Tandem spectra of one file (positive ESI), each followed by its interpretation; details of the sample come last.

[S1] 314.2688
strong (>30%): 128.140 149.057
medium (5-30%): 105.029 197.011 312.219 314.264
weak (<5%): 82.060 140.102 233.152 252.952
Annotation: Best ion formula, uncertain: C18H36NO3+. This scan alone may not settle the call. Much of the strong signal is not assigned to this ion. Observed at 206 s.

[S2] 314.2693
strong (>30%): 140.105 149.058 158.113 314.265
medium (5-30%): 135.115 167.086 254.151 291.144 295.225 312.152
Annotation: Best ion formula, uncertain: C18H36NO3+. This scan alone may not settle the call. Much of the strong signal is not assigned to this ion. Observed at 213 s.

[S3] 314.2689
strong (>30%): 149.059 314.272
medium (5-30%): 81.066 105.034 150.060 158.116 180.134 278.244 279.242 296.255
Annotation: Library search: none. Candidate ion formulas, none certain: C18H36NO3+, score 0.91. The first would be C18H35NO3 as [M+H]+. Under C18H36NO3+: peaks explained: 296.255 C18H34NO2+, 278.244 C18H32NO+, 158.116 C8H16NO2+, 105.034 C7H5O+. Mass differences fit H2O to 296.255. Observed at 214 s.

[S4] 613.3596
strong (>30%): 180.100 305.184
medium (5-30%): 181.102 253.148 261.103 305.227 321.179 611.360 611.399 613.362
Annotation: Best ion formula, uncertain: C33H49N4O7+. This scan alone may not settle the call. Observed at 201 s.
Fragment ions: 613.362 = C33H49N4O7+ precursor; 321.179 = C17H25N2O4+; 305.227 = C23H29+; 305.184 = C17H25N2O3+; 261.103 = C17H13N2O+; 253.148 = C8H21N4O5+; 180.100 = C10H14NO2+

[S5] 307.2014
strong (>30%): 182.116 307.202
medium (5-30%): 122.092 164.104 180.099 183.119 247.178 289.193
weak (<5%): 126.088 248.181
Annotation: Likely formula C17H26N2O3 ([M+H]+, ion C17H27N2O3+). Observed at 193 s.
Fragment ions: 307.202 = C17H27N2O3+ precursor; 289.193 = C17H25N2O2+ (loss of H2O); 247.178 = C15H23N2O+ (loss of C2H4O2); 182.116 = C10H16NO2+

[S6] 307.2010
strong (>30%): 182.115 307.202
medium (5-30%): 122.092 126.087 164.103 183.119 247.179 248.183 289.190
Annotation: Likely formula C17H26N2O3 ([M+H]+, ion C17H27N2O3+). Observed at 193 s.
Fragment ions: 307.202 = C17H27N2O3+ precursor; 289.190 = C17H25N2O2+ (loss of H2O); 247.179 = C15H23N2O+ (loss of C2H4O2); 182.115 = C10H16NO2+

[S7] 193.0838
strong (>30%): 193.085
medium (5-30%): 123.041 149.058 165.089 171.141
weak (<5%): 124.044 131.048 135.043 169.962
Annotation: Best ion formula, uncertain: C11H13O3+. This scan alone may not settle the call. Observed at 155 s.
Fragment ions: 193.085 = C11H13O3+ precursor; 165.089 = C10H13O2+ (loss of CO); 149.058 = C9H9O2+ (loss of C2H4O); 135.043 = C8H7O2+ (loss of C3H6O); 131.048 = C9H7O+ (loss of C2H6O2)
Ranked candidates for C11H14O4 [M+H-H2O]+: O=C(O)CCCCc1cc(O)cc(O)c1, p=27%; 5-34DiHydroxyPhenylValeric acid, O=C(O)CCCCc1ccc(O)c(O)c1, p=7%; other, p=66%

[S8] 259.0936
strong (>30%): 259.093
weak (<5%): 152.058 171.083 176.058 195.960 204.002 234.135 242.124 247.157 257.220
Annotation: Best ion formula, uncertain: C13H16NaO4+. This scan alone may not settle the call. Observed at 212 s.

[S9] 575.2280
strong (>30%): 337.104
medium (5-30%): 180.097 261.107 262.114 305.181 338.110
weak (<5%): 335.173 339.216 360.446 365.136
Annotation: Best ion formula, uncertain: C31H36NaO9+. Observed at 199 s.
Fragment ions: 261.107 = C13H18NaO4+

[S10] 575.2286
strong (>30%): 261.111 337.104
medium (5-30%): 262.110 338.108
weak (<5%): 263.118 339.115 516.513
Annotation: Best ion formula, uncertain: C31H36NaO9+. Observed at 204 s.

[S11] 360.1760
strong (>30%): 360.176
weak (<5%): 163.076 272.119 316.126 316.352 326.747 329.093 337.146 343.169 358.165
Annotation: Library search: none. No formula scored well. Observed at 160 s.

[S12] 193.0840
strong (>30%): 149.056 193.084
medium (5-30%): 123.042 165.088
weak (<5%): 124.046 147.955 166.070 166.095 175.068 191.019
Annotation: Best ion formula, uncertain: C11H13O3+. This scan alone may not settle the call. Observed at 154 s.

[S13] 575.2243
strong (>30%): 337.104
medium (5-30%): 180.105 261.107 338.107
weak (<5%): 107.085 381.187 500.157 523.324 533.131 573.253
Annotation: Likely formula C31H36O9 ([M+Na]+, ion C31H36NaO9+). This scan alone may not settle the call. Observed at 200 s.
Fragment ions: 261.107 = C13H18NaO4+; 107.085 = C8H11+

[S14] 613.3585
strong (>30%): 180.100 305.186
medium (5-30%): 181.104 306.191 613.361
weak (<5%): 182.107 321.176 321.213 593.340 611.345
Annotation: Best ion formula, uncertain: C33H49N4O7+. Observed at 201 s.
Fragment ions: 613.361 = C33H49N4O7+ precursor; 321.176 = C12H25N4O6+

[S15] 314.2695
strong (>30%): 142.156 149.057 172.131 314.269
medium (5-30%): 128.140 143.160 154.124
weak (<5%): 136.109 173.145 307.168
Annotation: Composition C18H36NO3+; not identified further. This scan alone may not settle the call. Much of the strong signal is not assigned to this ion. Observed at 208 s.

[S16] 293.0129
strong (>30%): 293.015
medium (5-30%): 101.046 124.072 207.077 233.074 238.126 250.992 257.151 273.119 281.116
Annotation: Composition C9H10N4NaO2S2+; not identified further. This ion alone may not settle the call. Observed at 145 s.

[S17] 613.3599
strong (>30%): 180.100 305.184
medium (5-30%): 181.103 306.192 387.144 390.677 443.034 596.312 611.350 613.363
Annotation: Best ion formula, uncertain: C33H49N4O7+. This scan alone may not settle the call. Observed at 198 s.
Fragment ions: 613.363 = C33H49N4O7+ precursor; 387.144 = C21H23O7+; 305.184 = C17H25N2O3+; 180.100 = C10H14NO2+

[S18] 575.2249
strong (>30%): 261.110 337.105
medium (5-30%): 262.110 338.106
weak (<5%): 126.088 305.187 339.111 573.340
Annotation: Best ion formula, uncertain: C31H36NaO9+. Observed at 202 s.

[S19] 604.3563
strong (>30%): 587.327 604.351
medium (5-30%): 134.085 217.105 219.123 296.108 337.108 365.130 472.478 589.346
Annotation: Likely formula C26H50O14 ([M+NH4]+, ion C26H54NO14+). This scan alone may not settle the call. Observed at 155 s.
Fragment ions: 604.351 = C26H54NO14+ precursor; 587.327 = C26H51O14+ (loss of NH3); 365.130 = C11H25O13+; 219.123 = C10H19O5+; 217.105 = C10H17O5+
Ranked candidates for C26H50O14 [M+NH4]+: OCCOCCOCCOCCOCCOC1COC2C(OCCOCCOCCOCCOCCO)COC12 (in silico), p=8%; O=C(CCCCC(=O)OCCOCCOCCOCCOCCO)OCCOCCOCCOCCOCCO (in silico), p=3%; other, p=89%

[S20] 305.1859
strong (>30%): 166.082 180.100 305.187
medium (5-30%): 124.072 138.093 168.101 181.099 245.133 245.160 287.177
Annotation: Best ion formula, uncertain: C17H25N2O3+. This scan alone may not settle the call. Observed at 172 s.
Fragment ions: 305.187 = C17H25N2O3+ precursor; 287.177 = C17H23N2O2+ (loss of H2O); 181.099 = C14H13+; 180.100 = C10H14NO2+; 168.101 = C9H14NO2+

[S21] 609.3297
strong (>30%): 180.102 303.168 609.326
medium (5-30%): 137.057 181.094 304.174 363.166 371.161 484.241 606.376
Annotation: Likely formula C33H44N4O7 ([M+H]+, ion C33H45N4O7+). This scan alone may not settle the call. Observed at 194 s.
Fragment ions: 609.326 = C33H45N4O7+ precursor; 303.168 = C17H23N2O3+; 180.102 = C10H14NO2+
Ranked candidates for C33H44N4O7 [M+H]+: CCC1=C(C)C(Cc2[nH]c(Cc3[nH]c(CC4NC(=O)C(C)=C4CCO)c(C)c3CCC(=O)O)c(CCC(=O)O)c2C)NC1=O, p=22%; CC=C1C(=O)NC(Cc2[nH]c(Cc3[nH]c(=CC4NC(=O)C(C)C4CC)c(=CO)c3CCC(=O)O)c(CCC(=O)O)c2C)C1C, p=3%; CCC1C(=O)NC(Cc2[nH]c(Cc3[nH]c(C=C4NC(=O)C(C)C4CC)c(C)c3CCC(=O)O)c(CCC(=O)O)c2C)C1=CO, p=3%; other, p=72%

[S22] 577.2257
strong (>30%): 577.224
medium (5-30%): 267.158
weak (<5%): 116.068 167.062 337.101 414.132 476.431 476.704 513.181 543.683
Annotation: Composition C27H38NaO12+; not identified further. This ion alone may not settle the call. Observed at 162 s.

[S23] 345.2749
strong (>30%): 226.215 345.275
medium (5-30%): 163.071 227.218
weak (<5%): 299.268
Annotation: Likely CCCCCCCCCCCC(=O)NCCN(CCO)CC(=O)O or a close isomer (C18H36N2O4, [M+H]+). Likely class: Carboxylic acids and derivatives. Observed at 215 s.
Fragment ions: 345.275 = C18H37N2O4+ precursor; 226.215 = C14H28NO+; 163.071 = C5H11N2O4+
Ranked candidates for C18H36N2O4 [M+H]+: CCCCCCCCCCCC(=O)NCCN(CCO)CC(=O)O, p=70%; other, p=30%

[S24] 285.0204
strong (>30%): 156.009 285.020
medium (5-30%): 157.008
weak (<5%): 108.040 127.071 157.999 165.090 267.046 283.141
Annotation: [M+H]+ of C10H9ClN4O2S; best candidate, uncertain: Sulfachloropyridazine, Nc1ccc(S(=O)(=O)Nc2ccc(Cl)nn2)cc1. Likely class: Benzene and substituted derivatives. This scan alone may not settle the call. Observed at 156 s.
Ranked candidates for C10H9ClN4O2S [M+H]+: Sulfachloropyridazine, Nc1ccc(S(=O)(=O)Nc2ccc(Cl)nn2)cc1, p=52%; Sulfaclozine, Nc1ccc(S(=O)(=O)Nc2cncc(Cl)n2)cc1, p=32%; other, p=16%

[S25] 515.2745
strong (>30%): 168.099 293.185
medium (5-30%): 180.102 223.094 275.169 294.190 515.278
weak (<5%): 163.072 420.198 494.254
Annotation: Best ion formula, uncertain: C28H39N2O7+. Observed at 193 s.
Fragment ions: 515.278 = C28H39N2O7+ precursor; 420.198 = C22H30NO7+ (loss of C6H9N); 293.185 = C16H25N2O3+; 223.094 = C12H15O4+; 180.102 = C10H14NO2+; 163.072 = C5H11N2O4+

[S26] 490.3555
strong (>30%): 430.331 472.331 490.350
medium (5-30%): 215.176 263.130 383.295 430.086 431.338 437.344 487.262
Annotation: Best ion formula, uncertain: C29H48NO5+. This scan alone may not settle the call. Observed at 215 s.

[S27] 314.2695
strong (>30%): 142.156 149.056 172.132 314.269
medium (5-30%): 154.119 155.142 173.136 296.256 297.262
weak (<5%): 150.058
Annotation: Composition C18H36NO3+; not identified further. This scan alone may not settle the call. Observed at 209 s.

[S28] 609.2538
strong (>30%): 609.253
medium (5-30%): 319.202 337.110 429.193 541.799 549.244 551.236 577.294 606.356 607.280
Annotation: Best ion formula, uncertain: C28H42NaO13+. This scan alone may not settle the call. Observed at 222 s.

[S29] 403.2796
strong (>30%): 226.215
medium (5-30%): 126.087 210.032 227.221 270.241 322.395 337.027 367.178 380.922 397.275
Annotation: Best ion formula, uncertain: C20H39N2O6+. Observed at 214 s.
Fragment ions: 270.241 = C16H32NO2+; 226.215 = C14H28NO+
Ranked candidates for C20H38N2O6 [M+H]+: CCCCCCCCCCCC(=O)NCCN(CCOCC(=O)O)CC(=O)O, p=39%; CCCCCCCCCCCC(=O)N(CCO)CCN(CC(=O)O)CC(=O)O, p=3%; other, p=58%

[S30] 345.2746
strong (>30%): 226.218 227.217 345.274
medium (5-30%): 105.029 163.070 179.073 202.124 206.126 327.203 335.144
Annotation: Best ion formula, uncertain: C18H37N2O4+. This scan alone may not settle the call. Observed at 217 s.

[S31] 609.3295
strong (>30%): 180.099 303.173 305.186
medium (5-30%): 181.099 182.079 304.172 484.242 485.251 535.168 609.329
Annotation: Likely formula C33H44N4O7 ([M+H]+, ion C33H45N4O7+). Likely class: Tetrapyrroles and derivatives. This scan alone may not settle the call. Observed at 196 s.
Fragment ions: 609.329 = C33H45N4O7+ precursor; 485.251 = C28H37O7+; 304.172 = C14H26NO6+; 303.173 = C22H23O+; 181.099 = C14H13+
Ranked candidates for C33H44N4O7 [M+H]+: CCC1=C(C)C(Cc2[nH]c(Cc3[nH]c(CC4NC(=O)C(C)=C4CCO)c(C)c3CCC(=O)O)c(CCC(=O)O)c2C)NC1=O, p=22%; CC=C1C(=O)NC(Cc2[nH]c(Cc3[nH]c(=CC4NC(=O)C(C)C4CC)c(=CO)c3CCC(=O)O)c(CCC(=O)O)c2C)C1C, p=3%; CCC1C(=O)NC(Cc2[nH]c(Cc3[nH]c(C=C4NC(=O)C(C)C4CC)c(C)c3CCC(=O)O)c(CCC(=O)O)c2C)C1=CO, p=3%; other, p=72%

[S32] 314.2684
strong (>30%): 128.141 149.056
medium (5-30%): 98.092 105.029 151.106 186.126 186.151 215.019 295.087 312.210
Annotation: Composition C18H36NO3+; not identified further. This scan alone may not settle the call. Observed at 206 s.

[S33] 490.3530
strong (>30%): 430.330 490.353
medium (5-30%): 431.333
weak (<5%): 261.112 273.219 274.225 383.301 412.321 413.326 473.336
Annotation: Best ion formula, uncertain: C29H48NO5+. Observed at 201 s.
Fragment ions: 490.353 = C29H48NO5+ precursor; 430.330 = C27H44NO3+ (loss of C2H4O2); 413.326 = C24H45O5+ (loss of C5H3N); 412.321 = C27H42NO2+ (loss of C2H6O3); 273.219 = C19H29O+; 261.112 = C15H17O4+

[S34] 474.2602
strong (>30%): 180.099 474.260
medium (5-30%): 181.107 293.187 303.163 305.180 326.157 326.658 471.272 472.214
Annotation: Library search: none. Candidate ion formulas, none certain: C23H41NO7P+, score 0.17. Observed at 183 s.

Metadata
Organism or sample type: Homo sapiens
Mass spectrometer: maXis
This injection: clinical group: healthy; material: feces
Title: DrugMetabolism
Tags: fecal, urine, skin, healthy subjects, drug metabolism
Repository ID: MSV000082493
